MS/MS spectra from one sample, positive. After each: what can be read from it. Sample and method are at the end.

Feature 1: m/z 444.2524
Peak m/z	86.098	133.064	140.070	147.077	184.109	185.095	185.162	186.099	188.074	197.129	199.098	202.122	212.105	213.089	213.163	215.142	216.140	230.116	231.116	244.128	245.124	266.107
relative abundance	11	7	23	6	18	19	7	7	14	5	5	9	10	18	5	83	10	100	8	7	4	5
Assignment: Assigned ions: 215.142 C15H19O+, 185.095 C13H13O+, 140.070 C7H10NO2+. C19H34N5O7+; most likely C19H33N5O7 as [M+H]+. No structure assigned. Elutes at 1.8 min.
Possible structures for C19H33N5O7 [M+H]+ (probability): CC(C)C(NC(=O)C1CCCN1C(=O)C(NC(=O)C(N)CCC(N)=O)C(C)O)C(=O)O (in silico) 14%; CC(C)C(NC(=O)C1CCCN1C(=O)C(CCC(N)=O)NC(=O)C(N)C(C)O)C(=O)O (in silico) 3%; none of these 83%

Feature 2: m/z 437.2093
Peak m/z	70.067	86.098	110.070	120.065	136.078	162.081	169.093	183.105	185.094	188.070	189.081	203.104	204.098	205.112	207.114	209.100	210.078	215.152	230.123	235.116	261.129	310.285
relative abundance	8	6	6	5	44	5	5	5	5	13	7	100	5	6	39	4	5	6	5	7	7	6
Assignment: C20H29N4O7+; most likely C20H28N4O7 as [M+H]+. No structure assigned. A better scan would help confirm this. Elutes at 1.8 min.
Possible structures for C20H28N4O7 [M+H]+ (probability): CC(NC(=O)C(N)Cc1ccc(O)cc1)C(=O)N1CCCC1C(=O)NC(CO)C(=O)O (in silico) 7%; CC(N)C(=O)NC(Cc1ccc(O)cc1)C(=O)N1CCCC1C(=O)NC(CO)C(=O)O (in silico) 5%; none of these 88%

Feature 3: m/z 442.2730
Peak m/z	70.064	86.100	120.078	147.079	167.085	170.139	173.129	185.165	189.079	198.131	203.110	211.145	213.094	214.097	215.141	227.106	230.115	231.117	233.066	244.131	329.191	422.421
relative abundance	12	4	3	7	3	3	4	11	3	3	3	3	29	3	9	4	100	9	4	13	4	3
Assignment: C20H36N5O6+; most likely C20H35N5O6 as [M+H]+. No structure assigned. Elutes at 1.8 min.
Possible structures for C20H35N5O6 [M+H]+ (probability): CCC(C)C(N)C(=O)NC(C(=O)N1CCCC1C(=O)NC(CC(N)=O)C(=O)O)C(C)C (in silico) 6%; CC(C)CC(N)C(=O)NC(C(=O)N1CCCC1C(=O)NC(CC(N)=O)C(=O)O)C(C)C (in silico) 4%; none of these 90%

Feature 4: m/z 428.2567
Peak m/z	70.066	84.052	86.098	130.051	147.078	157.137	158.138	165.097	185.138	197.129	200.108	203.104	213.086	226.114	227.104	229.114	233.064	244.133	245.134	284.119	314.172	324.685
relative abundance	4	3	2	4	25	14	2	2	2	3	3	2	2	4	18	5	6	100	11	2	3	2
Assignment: Best ion formula, uncertain: C19H34N5O6+. Elutes at 1.9 min.
Possible structures for C19H33N5O6 [M+H]+ (probability): CCC(C)C(NC(=O)C(C)N)C(=O)N1CCCC1C(=O)NC(CCC(N)=O)C(=O)O (in silico) 9%; CC(C)CC(NC(=O)C(C)N)C(=O)N1CCCC1C(=O)NC(CCC(N)=O)C(=O)O (in silico) 4%; none of these 87%

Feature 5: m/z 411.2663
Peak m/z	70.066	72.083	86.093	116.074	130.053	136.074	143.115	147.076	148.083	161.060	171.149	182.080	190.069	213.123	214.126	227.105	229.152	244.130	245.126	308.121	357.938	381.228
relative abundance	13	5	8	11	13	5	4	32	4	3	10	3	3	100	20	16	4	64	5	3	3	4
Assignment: Fragment formulas: 244.130 C10H18N3O4+, 213.123 C10H17N2O3+. [M+H]+ of C20H34N4O5; a weak lead is CC(C)C(N)C(=O)NC(C(=O)N1CCCC1C(=O)N1CCCC1C(=O)O)C(C)C or something close to it. Likely class: Polypeptides. Elutes at 2.0 min.
Possible structures for C20H34N4O5 [M+H]+ (probability): CC(C)C(N)C(=O)NC(C(=O)N1CCCC1C(=O)N1CCCC1C(=O)O)C(C)C 68%; none of these 32%

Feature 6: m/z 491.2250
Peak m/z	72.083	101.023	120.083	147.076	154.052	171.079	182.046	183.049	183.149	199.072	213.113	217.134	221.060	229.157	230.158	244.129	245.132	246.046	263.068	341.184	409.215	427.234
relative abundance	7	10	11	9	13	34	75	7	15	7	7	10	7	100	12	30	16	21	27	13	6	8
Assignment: Best ion formula, uncertain: C22H31N6O7+. This ion alone may not settle the call. Elutes at 2.0 min.

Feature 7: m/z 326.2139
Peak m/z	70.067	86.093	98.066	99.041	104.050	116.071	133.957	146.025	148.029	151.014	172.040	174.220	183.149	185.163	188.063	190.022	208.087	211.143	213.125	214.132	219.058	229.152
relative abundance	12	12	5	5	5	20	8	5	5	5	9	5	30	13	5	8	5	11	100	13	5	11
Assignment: Best ion formula, uncertain: C21H28NO2+. A better scan would help confirm this. Elutes at 2.1 min.

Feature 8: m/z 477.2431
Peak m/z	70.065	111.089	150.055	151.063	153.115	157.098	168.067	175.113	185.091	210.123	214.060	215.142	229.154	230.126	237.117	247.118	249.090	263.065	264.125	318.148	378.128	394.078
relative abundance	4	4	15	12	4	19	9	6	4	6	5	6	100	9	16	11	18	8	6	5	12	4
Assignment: C20H37N4O7S+; most likely C20H36N4O7S as [M+H]+. No structure assigned. A better scan would help confirm this. Elutes at 2.1 min.

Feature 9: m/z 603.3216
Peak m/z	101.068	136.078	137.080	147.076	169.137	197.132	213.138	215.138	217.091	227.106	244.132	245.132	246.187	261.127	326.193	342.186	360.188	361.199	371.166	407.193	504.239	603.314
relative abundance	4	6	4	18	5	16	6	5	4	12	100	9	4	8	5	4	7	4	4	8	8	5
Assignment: Likely CC(C)C(N)C(=O)N1CCCC1C(=O)NC(Cc1ccc(O)cc1)C(=O)N1CCCC1C(=O)NC(CCC(N)=O)C(=O)O or a close isomer (C29H42N6O8, [M+H]+). Likely class: Polypeptides. A better scan would help confirm this. Elutes at 2.1 min.
Possible structures for C29H42N6O8 [M+H]+ (probability): CC(C)C(N)C(=O)N1CCCC1C(=O)NC(Cc1ccc(O)cc1)C(=O)N1CCCC1C(=O)NC(CCC(N)=O)C(=O)O 73%; none of these 27%

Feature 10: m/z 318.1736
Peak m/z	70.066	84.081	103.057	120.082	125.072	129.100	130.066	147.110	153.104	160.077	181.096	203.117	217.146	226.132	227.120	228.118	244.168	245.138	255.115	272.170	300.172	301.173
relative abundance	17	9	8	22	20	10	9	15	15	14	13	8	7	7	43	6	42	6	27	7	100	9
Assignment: Best ion formula, uncertain: C18H24NO4+. A better scan would help confirm this. Some main peaks are unassigned, so the spectrum may be mixed. Elutes at 2.1 min.

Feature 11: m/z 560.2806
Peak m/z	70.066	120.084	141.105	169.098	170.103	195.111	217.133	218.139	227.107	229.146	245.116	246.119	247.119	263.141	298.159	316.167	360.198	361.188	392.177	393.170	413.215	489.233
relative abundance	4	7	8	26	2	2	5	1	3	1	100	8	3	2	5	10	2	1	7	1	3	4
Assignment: Likely CC(N)C(=O)N1CCCC1C(=O)NC(Cc1ccccc1)C(=O)N1CCCC1C(=O)NC(CCC(=O)O)C(=O)O or a close isomer (C27H37N5O8, [M+H]+). Likely class: Polypeptides. Elutes at 2.4 min.
Possible structures for C27H37N5O8 [M+H]+ (probability): CC(N)C(=O)N1CCCC1C(=O)NC(Cc1ccccc1)C(=O)N1CCCC1C(=O)NC(CCC(=O)O)C(=O)O 77%; none of these 23%

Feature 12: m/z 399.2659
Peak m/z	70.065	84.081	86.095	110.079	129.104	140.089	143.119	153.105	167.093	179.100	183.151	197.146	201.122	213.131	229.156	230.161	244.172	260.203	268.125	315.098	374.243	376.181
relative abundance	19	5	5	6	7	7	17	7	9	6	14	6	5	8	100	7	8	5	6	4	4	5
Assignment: Best ion formula, uncertain: C19H35N4O5+. A better scan would help confirm this. Elutes at 2.4 min.
Possible structures for C19H34N4O5 [M+H]+ (probability): CCC(C)C(NC(=O)C1CCCN1C(=O)C(NC(=O)C(C)N)C(C)C)C(=O)O 11%; none of these 89%

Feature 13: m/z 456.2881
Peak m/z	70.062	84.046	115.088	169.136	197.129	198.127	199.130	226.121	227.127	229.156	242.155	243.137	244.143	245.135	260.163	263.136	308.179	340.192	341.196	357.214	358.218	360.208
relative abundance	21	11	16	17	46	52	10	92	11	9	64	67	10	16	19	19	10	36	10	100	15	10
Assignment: C21H38N5O6+; most likely C21H37N5O6 as [M+H]+. No structure assigned. A better scan would help confirm this. Elutes at 2.4 min.
Possible structures for C21H37N5O6 [M+H]+ (probability): CC(C)CC(NC(=O)C(CCC(N)=O)NC(=O)C1CCCN1C(=O)C(N)C(C)C)C(=O)O (in silico) 14%; CCC(C)C(NC(=O)C(CCC(N)=O)NC(=O)C1CCCN1C(=O)C(N)C(C)C)C(=O)O (in silico) 4%; none of these 82%

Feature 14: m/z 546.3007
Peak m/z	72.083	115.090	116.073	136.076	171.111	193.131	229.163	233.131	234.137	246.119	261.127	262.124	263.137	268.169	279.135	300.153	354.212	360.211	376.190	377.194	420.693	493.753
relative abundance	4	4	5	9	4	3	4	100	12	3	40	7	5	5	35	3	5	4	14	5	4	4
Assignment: [M+H]+ of C27H39N5O7; a weak lead is CC(N)C(=O)NC(C(=O)N1CCCC1C(=O)NC(Cc1ccc(O)cc1)C(=O)N1CCCC1C(=O)O)C(C)C or something close to it. Likely class: Polypeptides. Elutes at 2.4 min.
Possible structures for C27H39N5O7 [M+H]+ (probability): CC(N)C(=O)NC(C(=O)N1CCCC1C(=O)NC(Cc1ccc(O)cc1)C(=O)N1CCCC1C(=O)O)C(C)C 33%; none of these 67%

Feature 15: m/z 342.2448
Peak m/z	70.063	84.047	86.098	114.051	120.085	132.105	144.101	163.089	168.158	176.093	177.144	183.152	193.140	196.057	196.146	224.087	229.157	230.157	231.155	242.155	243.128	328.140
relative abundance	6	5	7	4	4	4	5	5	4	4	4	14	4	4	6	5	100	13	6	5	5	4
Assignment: Best ion formula, uncertain: C22H32NO2+. A better scan would help confirm this. Elutes at 2.4 min.

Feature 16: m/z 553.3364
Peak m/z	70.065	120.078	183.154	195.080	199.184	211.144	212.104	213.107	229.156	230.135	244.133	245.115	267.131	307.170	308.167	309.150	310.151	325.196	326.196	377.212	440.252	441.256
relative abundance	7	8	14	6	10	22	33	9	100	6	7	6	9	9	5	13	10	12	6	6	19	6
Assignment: C26H45N6O7+; most likely C26H44N6O7 as [M+H]+. No structure assigned. A better scan would help confirm this. Elutes at 2.5 min.
Possible structures for C26H44N6O7 [M+H]+ (probability): CC(C)CC(N)C(=O)N1CCCC1C(=O)NC(C(=O)N1CCCC1C(=O)NC(CCC(N)=O)C(=O)O)C(C)C 39%; CCC(C)C(N)C(=O)N1CCCC1C(=O)NC(C(=O)N1CCCC1C(=O)NC(CCC(N)=O)C(=O)O)C(C)C (in silico) 5%; none of these 56%

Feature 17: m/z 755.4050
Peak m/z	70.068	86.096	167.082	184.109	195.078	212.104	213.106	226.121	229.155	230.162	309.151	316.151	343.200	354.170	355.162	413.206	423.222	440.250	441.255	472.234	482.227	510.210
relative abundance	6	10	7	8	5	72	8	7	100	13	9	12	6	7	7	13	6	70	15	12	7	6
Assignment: Fragment formulas: 230.162 C9H20N5O2+, 229.155 C11H21N2O3+, 212.104 C9H14N3O3+, 86.096 C5H12N+. C33H55N8O12+; most likely C33H54N8O12 as [M+H]+. No structure assigned. Elutes at 2.6 min.

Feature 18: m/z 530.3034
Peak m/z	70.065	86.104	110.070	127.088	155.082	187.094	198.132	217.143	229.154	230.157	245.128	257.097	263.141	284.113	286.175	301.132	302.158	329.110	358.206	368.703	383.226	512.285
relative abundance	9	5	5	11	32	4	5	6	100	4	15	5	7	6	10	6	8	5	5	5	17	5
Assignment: [M+H]+ of C27H39N5O6; a weak lead is CCC(C)C(NC(=O)C1CCCN1C(=O)CNC(=O)C1CCCN1C(=O)C(N)Cc1ccccc1)C(=O)O or something close to it. Likely class: Polypeptides. A better scan would help confirm this. Elutes at 2.6 min.
Possible structures for C27H39N5O6 [M+H]+ (probability): CCC(C)C(NC(=O)C1CCCN1C(=O)CNC(=O)C1CCCN1C(=O)C(N)Cc1ccccc1)C(=O)O 33%; CC(C)CC(NC(=O)C1CCCN1C(=O)CNC(=O)C1CCCN1C(=O)C(N)Cc1ccccc1)C(=O)O (in silico) 7%; CCC(C)C(NC(=O)C1CCCN1C(=O)C(Cc1ccccc1)NC(=O)C1CCCN1C(=O)CN)C(=O)O 3%; none of these 57%

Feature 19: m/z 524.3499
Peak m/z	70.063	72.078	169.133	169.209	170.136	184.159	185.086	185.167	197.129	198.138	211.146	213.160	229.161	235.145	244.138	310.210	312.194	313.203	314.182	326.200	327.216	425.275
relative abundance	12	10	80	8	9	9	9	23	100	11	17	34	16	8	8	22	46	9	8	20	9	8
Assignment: C26H46N5O6+; most likely C26H45N5O6 as [M+H]+. No structure assigned. Likely class: Polypeptides. A better scan would help confirm this. Elutes at 2.7 min.
Possible structures for C26H45N5O6 [M+H]+ (probability): CC(C)CC(NC(=O)C(N)C(C)C)C(=O)N1CCCC1C(=O)NC(C(=O)N1CCCC1C(=O)O)C(C)C 48%; CCC(C)C(NC(=O)C(N)C(C)C)C(=O)N1CCCC1C(=O)NC(C(=O)N1CCCC1C(=O)O)C(C)C (in silico) 3%; none of these 49%

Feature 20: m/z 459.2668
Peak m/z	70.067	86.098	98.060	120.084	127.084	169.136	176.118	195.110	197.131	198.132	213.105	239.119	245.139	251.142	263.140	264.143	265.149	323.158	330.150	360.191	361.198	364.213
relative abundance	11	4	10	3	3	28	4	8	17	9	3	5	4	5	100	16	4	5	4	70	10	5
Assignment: C24H35N4O5+; most likely C24H34N4O5 as [M+H]+. No structure assigned. Likely class: Polypeptides. A better scan would help confirm this. Elutes at 2.7 min.
Possible structures for C24H34N4O5 [M+H]+ (probability): CC(C)C(N)C(=O)N1CCCC1C(=O)N1CCCC1C(=O)NC(Cc1ccccc1)C(=O)O (in silico) 16%; none of these 84%

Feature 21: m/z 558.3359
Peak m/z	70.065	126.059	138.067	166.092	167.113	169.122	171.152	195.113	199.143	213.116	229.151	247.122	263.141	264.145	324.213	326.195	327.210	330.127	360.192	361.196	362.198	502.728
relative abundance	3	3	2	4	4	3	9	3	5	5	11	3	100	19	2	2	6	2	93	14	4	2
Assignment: Assigned ions: 360.192 C19H26N3O4+, 199.143 C10H19N2O2+, 167.113 C4H15N4O3+. Likely CC(C)C(N)C(=O)NC(C(=O)N1CCCC1C(=O)N1CCCC1C(=O)NC(Cc1ccccc1)C(=O)O)C(C)C or a close isomer (C29H43N5O6, [M+H]+). Likely class: Polypeptides. Elutes at 2.7 min.
Possible structures for C29H43N5O6 [M+H]+ (probability): CC(C)C(N)C(=O)NC(C(=O)N1CCCC1C(=O)N1CCCC1C(=O)NC(Cc1ccccc1)C(=O)O)C(C)C 77%; none of these 23%

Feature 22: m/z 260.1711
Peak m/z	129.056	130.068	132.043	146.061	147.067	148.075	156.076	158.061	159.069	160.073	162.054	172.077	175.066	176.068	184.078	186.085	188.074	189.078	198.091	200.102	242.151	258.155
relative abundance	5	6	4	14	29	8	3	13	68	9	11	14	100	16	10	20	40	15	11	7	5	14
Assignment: Probably not a sample metabolite as such: calcium adduct ion, CaC15H26N+. Elutes at 3.7 min.

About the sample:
Organism or sample type: Pseudomonas aeruginosa
MS platform: microTOF LC
Preparation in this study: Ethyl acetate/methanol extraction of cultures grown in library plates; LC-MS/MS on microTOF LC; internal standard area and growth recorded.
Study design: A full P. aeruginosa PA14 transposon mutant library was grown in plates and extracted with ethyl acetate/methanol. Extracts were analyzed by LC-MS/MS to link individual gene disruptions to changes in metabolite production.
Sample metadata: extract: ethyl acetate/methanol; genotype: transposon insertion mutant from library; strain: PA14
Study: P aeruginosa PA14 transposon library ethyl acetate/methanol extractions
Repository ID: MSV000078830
